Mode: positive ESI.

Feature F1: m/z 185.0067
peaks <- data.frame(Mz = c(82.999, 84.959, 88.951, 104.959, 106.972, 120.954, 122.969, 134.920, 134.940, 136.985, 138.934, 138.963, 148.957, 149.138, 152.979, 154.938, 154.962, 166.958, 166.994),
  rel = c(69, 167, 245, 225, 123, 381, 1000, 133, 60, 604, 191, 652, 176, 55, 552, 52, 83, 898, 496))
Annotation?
Reads as inorganic or metal-containing ion. Estimated probability 0.80. RT = 0.2 min

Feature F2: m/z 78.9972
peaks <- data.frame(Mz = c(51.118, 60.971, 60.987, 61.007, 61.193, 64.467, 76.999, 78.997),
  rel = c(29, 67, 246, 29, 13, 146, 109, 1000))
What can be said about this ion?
Reads as inorganic or metal-containing ion. Estimated probability 0.80. RT = 0.2 min

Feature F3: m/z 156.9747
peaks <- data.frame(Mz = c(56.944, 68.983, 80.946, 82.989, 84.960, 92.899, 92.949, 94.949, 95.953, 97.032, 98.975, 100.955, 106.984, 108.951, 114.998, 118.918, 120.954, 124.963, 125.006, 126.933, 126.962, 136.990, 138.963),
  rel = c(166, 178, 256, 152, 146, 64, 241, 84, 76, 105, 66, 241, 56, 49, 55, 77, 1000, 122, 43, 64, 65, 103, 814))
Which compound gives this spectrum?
Reads as inorganic or metal-containing ion. This scan alone may not settle the call. Estimated probability 0.78. RT = 0.2 min

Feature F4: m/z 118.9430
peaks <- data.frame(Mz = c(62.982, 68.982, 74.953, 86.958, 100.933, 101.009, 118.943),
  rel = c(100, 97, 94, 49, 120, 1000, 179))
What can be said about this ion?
Reads as inorganic or metal-containing ion. Estimated probability 0.80. RT = 0.2 min

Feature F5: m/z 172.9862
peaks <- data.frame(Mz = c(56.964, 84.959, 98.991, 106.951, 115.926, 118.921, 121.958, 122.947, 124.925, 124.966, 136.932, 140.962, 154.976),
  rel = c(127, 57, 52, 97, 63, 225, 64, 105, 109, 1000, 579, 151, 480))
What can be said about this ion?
Reads as inorganic or metal-containing ion. Estimated probability 0.80. RT = 0.4 min

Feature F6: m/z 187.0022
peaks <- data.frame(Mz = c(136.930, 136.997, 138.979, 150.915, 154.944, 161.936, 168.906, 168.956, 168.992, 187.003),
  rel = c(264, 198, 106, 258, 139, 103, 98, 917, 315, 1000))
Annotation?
Reads as inorganic or metal-containing ion. Estimated probability 0.80. RT = 0.4 min

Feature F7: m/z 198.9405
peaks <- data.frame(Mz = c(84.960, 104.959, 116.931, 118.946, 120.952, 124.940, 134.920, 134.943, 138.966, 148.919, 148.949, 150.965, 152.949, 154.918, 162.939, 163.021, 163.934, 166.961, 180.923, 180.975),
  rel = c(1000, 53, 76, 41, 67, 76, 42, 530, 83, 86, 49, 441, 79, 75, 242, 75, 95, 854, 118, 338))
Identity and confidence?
Reads as inorganic or metal-containing ion. Estimated probability 0.80. RT = 0.5 min

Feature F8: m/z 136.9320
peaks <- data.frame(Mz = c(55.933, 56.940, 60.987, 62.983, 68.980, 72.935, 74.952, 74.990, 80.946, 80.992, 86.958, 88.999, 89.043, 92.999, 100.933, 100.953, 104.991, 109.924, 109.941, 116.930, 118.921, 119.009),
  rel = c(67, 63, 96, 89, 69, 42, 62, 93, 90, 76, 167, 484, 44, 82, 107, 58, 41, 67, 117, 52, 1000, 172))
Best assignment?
Reads as inorganic or metal-containing ion. Estimated probability 0.80. RT = 0.5 min

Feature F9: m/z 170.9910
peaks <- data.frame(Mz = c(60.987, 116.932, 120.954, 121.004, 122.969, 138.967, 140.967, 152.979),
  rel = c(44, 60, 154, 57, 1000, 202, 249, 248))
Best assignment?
Reads as inorganic or metal-containing ion. Estimated probability 0.80. RT = 0.6 min

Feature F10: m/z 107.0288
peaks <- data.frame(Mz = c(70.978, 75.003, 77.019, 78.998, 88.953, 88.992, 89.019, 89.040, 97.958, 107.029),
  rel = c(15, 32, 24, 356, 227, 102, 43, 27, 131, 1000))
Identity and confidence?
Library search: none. No confident formula. Mass differences fit H2O to 89.019, C2H4 to 78.998. RT = 0.6 min

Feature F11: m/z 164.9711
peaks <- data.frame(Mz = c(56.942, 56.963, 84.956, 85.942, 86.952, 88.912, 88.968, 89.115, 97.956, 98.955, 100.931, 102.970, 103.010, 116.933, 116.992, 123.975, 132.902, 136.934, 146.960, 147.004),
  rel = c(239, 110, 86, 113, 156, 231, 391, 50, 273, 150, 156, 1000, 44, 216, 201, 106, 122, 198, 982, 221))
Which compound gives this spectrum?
Reads as inorganic or metal-containing ion. Estimated probability 0.80. RT = 0.6 min

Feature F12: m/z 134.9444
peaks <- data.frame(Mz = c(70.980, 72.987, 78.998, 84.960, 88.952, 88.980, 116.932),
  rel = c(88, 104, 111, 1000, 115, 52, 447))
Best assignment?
Reads as inorganic or metal-containing ion. Estimated probability 0.80. RT = 0.6 min

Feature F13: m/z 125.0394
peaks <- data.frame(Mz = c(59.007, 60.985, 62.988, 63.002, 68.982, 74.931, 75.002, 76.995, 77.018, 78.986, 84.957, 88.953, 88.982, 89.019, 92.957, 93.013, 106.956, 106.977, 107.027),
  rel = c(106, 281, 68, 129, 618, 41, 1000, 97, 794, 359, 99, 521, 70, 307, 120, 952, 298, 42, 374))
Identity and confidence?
Probably not a sample metabolite as such: aluminium adduct ion, AlC2H10O4+. Estimated probability 0.68. RT = 0.6 min

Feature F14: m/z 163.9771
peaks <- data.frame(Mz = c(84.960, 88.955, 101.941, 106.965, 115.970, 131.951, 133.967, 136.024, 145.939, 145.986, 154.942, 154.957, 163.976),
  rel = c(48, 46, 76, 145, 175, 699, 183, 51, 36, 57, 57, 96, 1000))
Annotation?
Reads as inorganic or metal-containing ion. Estimated probability 0.80. RT = 0.7 min

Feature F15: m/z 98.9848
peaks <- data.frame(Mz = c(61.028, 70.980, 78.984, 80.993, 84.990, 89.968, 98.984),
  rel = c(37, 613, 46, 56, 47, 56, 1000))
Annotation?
Reads as inorganic or metal-containing ion. Estimated probability 0.80. RT = 0.7 min

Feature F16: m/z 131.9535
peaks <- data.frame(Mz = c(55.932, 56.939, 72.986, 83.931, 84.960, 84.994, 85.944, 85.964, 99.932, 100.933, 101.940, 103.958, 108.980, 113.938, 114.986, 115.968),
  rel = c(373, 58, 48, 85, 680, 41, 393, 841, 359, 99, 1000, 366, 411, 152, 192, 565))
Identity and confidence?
Reads as inorganic or metal-containing ion. Estimated probability 0.80. RT = 0.7 min

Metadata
Organism: Mus musculus
Mass spectrometer: 6545 Q-TOF LC/MS
Sample: treatment: LPS ARDS plus IL10 engineered EVs; health: ARDS model; material: bronchoalveolar lavage fluid; latitude and longitude as deposited: 40.00 N, 83.02 W; extract: chloroform-methanol-water (1:3:1)
Study: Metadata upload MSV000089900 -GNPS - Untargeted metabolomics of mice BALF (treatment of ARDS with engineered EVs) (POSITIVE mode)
